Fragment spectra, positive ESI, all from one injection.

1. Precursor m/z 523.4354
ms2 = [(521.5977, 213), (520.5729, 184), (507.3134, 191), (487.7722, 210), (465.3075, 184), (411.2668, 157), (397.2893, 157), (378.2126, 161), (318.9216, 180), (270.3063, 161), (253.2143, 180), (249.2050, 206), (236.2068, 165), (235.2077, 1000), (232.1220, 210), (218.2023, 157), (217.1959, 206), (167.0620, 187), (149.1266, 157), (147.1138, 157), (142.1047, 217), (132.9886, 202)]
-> Best ion formula, uncertain: C32H59O5+. RT 9.6 min.

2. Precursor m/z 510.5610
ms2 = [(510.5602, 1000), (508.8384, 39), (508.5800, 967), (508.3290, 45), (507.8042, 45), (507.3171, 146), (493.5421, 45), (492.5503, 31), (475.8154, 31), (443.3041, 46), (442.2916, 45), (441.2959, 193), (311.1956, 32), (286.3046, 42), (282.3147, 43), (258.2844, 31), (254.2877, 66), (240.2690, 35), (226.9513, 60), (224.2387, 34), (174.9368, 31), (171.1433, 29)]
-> Best ion formula, uncertain: C34H72NO+. A better scan would help confirm this. RT 10.5 min.

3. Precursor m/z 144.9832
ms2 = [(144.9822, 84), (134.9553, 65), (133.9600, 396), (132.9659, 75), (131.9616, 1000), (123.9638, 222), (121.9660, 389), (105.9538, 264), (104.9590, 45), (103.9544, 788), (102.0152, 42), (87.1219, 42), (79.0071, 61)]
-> Likely inorganic or metal-containing ion. RT 12.2 min.

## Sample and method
Species: Cyanobacteria
Instrument: maXis
Preparation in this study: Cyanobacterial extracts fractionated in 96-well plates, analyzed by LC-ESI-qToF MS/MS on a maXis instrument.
Method: LC-ESI-qToF MS/MS, maXis
Project: Cyanobacteria
